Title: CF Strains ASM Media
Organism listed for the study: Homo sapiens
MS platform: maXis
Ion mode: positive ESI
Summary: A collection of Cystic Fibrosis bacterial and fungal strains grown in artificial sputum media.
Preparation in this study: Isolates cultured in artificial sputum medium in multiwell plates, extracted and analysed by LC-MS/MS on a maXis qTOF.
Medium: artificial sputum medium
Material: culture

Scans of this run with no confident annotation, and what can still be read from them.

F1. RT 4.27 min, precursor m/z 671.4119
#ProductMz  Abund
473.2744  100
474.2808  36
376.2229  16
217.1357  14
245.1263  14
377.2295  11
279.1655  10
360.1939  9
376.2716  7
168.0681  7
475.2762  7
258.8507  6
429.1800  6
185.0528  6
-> Tentative composition C35H55N6O7+. Estimated probability 0.58.
Chance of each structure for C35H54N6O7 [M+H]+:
- CC(C)CC(NC(=O)C(Cc1ccccc1)NC(=O)C1CCCN1C(=O)C1CCCN1C(=O)C(NC(=O)C(N)C(C)C)C(C)C)C(=O)O 20%
- not listed 80%

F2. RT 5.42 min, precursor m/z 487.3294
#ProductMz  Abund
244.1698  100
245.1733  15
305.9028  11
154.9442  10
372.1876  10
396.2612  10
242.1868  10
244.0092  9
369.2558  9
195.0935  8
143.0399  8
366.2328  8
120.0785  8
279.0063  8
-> The ion is C32H43N2O2+. This scan alone may not settle the call. Estimated probability 0.90.

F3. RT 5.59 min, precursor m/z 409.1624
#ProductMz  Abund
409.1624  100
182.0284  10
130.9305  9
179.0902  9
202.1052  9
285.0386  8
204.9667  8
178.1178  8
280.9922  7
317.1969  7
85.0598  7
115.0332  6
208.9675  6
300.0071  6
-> Tentative composition C22H26NaO6+. This scan alone may not settle the call.

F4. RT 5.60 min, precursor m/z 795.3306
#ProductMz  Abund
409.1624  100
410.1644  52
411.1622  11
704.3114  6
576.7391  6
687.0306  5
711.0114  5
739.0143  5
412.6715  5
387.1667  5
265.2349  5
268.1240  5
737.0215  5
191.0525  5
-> Tentative composition C44H52NaO12+. Another ion of the same compound would help confirm this. Estimated probability 0.54.

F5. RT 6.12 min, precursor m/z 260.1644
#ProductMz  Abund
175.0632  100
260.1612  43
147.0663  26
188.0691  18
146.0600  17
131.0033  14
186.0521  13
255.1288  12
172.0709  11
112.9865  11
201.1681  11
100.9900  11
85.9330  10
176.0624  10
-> Tentatively 2-heptyl-3-hydroxy-4(1H)-Quinolone, CCCCCCCc1nc2ccccc2c(O)c1O (C16H21NO2, [M+H]+).

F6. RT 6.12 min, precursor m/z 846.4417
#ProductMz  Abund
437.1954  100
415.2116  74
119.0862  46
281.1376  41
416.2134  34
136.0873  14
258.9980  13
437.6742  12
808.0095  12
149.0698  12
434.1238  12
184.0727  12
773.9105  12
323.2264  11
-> Tentative composition C48H64NO12+. Another ion of the same compound would help confirm this. Estimated probability 0.57.

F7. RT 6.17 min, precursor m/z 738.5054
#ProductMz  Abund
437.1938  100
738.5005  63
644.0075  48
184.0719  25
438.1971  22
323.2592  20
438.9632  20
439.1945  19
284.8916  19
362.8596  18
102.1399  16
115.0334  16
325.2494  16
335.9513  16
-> Tentative composition C41H73NO8P+. This scan alone may not settle the call.

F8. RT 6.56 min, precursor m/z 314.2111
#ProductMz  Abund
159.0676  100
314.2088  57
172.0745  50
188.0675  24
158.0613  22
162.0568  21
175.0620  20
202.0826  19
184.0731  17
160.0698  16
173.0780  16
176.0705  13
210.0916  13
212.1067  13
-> Ion C20H28NO2+, likely [M+H]+ of C20H27NO2; structure open. This scan alone may not settle the call. Estimated probability 0.72.

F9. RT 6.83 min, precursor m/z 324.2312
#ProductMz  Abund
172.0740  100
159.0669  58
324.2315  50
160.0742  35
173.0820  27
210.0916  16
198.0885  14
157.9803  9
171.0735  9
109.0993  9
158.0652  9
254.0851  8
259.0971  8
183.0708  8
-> Tentative composition C22H30NO+. This scan alone may not settle the call.

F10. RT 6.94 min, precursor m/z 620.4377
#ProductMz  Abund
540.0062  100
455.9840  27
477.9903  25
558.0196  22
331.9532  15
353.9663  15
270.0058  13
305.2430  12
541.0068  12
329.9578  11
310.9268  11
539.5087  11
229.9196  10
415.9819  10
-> Tentative composition C32H62NO10+. This scan alone may not settle the call. Some main peaks are unassigned, so the spectrum may be mixed.

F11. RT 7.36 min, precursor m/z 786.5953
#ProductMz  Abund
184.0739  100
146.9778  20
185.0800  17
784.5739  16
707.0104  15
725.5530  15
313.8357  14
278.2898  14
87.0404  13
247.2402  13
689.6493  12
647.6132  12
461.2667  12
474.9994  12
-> The ion is C44H85NO8P+. This scan alone may not settle the call.

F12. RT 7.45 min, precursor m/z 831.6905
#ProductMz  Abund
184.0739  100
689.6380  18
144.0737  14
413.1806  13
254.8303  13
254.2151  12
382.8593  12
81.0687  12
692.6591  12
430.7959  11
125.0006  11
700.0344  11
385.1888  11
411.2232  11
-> Tentative composition C47H96N2O7P+. This scan alone may not settle the call. Estimated probability 0.70.

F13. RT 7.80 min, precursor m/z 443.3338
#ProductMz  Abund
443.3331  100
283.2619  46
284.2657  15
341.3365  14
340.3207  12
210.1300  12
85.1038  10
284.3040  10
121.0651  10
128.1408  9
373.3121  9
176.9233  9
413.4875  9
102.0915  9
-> Formula: undetermined. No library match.

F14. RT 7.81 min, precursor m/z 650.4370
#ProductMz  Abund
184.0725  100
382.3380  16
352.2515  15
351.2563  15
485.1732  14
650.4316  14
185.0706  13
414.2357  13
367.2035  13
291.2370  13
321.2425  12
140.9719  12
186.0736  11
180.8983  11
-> A weak lead: PC 25:1;O, C33H64NO9P, [M+H]+. Estimated probability 0.57.

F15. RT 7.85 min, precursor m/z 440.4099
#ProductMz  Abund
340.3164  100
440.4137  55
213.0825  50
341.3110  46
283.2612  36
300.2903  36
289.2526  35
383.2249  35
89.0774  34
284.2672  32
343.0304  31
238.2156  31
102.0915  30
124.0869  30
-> Tentative composition C27H54NO3+. This scan alone may not settle the call. Some main peaks are unassigned, so the spectrum may be mixed.

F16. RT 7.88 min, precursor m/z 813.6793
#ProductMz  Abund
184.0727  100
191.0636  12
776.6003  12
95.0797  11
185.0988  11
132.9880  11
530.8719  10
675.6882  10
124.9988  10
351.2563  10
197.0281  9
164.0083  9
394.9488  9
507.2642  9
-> A weak lead: SM 42:2;O2, C47H93N2O6P, [M+H]+. This scan alone may not settle the call. Estimated probability 0.64.

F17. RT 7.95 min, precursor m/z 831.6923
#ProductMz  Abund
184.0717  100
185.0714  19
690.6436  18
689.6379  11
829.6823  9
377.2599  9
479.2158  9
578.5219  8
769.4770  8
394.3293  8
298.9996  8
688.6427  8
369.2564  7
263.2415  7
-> A weak lead: SM 42:1;O3, C47H95N2O7P, [M+H]+. This scan alone may not settle the call. Estimated probability 0.68.

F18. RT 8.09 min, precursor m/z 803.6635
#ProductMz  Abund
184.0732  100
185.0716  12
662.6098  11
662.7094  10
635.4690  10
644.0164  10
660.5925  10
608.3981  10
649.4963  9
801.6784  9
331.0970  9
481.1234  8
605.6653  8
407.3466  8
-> Tentative composition C45H92N2O7P+.

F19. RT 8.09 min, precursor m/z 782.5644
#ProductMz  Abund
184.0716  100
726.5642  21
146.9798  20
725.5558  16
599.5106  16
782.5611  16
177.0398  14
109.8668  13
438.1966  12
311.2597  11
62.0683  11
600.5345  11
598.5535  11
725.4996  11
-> Tentative composition C44H81NO8P+. This scan alone may not settle the call.

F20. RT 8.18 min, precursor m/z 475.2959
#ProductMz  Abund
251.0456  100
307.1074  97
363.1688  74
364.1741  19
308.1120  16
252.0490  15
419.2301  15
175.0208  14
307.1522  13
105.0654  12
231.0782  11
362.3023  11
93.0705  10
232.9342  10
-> Tentative composition C28H44O4P+. This scan alone may not settle the call. Estimated probability 0.84.
Chance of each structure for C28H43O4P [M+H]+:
- CC(C)(C)CC(C)(C)c1ccc(OP(=O)(O)Oc2ccc(C(C)(C)CC(C)(C)C)cc2)cc1 17%
- bis(4-tert-butylphenyl) 2-ethylhexyl phosphate, CCCCC(CC)COP(=O)(Oc1ccc(C(C)(C)C)cc1)Oc1ccc(C(C)(C)C)cc1 11%
- bis(2,4-ditert-butylphenyl) hydrogen phosphate, CC(C)(C)c1ccc(OP(=O)(O)Oc2ccc(C(C)(C)C)cc2C(C)(C)C)c(C(C)(C)C)c1 5%
- bis(4-octylphenyl) hydrogen phosphate, CCCCCCCCc1ccc(OP(=O)(O)Oc2ccc(CCCCCCCC)cc2)cc1 3%
- not listed 64%

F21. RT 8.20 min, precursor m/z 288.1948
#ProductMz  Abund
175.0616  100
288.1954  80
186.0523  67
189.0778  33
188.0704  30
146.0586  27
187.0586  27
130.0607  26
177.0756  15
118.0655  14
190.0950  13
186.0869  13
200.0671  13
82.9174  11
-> Tentative composition C18H26NO2+.

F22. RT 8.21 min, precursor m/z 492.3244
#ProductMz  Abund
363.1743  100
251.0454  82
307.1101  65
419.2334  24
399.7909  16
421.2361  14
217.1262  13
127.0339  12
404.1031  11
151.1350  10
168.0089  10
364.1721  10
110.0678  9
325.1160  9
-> Tentative composition C30H42N3O3+. This scan alone may not settle the call. Estimated probability 0.75.

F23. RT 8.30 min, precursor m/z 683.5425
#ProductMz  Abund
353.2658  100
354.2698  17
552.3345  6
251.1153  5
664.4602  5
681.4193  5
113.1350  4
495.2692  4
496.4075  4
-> The ion is C38H76NaO8+. This scan alone may not settle the call. Estimated probability 0.91.

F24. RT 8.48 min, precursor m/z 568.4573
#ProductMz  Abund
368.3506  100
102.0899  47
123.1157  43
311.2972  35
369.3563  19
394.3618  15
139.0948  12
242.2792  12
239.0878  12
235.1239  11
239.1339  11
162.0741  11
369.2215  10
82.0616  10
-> Tentative composition C33H62NO6+. This scan alone may not settle the call.

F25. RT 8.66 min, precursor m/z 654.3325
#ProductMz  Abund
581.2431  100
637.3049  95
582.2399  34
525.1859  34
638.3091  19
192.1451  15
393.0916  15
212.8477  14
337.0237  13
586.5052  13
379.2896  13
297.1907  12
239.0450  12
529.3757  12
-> Precursor loses NH3 to 637.3049. Tentative composition C33H54NO8P2+. The call may need more than this one scan. Estimated probability 0.68.

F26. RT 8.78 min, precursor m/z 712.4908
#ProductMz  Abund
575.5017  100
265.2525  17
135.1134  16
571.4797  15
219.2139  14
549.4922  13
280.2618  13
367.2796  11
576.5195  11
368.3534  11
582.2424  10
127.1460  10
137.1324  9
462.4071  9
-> Likely the lipid PE 34:4 (C39H70NO8P, [M+H]+). Estimated probability 0.74.

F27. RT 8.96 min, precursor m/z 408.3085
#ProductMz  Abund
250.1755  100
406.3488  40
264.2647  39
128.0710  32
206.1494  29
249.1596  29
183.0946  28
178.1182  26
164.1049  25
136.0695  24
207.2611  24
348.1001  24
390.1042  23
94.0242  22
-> Tentative composition C24H42NO4+. This scan alone may not settle the call.

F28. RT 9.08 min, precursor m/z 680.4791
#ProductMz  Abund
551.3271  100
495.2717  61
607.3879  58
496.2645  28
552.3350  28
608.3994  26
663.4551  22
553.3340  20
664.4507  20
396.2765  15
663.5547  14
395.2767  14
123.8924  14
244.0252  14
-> Precursor loses NH3 to 663.4551. Tentative composition C42H67NO4P+. Estimated probability 0.57.

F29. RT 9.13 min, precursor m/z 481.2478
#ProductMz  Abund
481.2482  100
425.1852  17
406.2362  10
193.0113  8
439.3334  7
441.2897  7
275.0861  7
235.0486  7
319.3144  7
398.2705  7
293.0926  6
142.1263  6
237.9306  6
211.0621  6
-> Precursor loses C4H8 to 425.1852. Formula: undetermined. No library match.
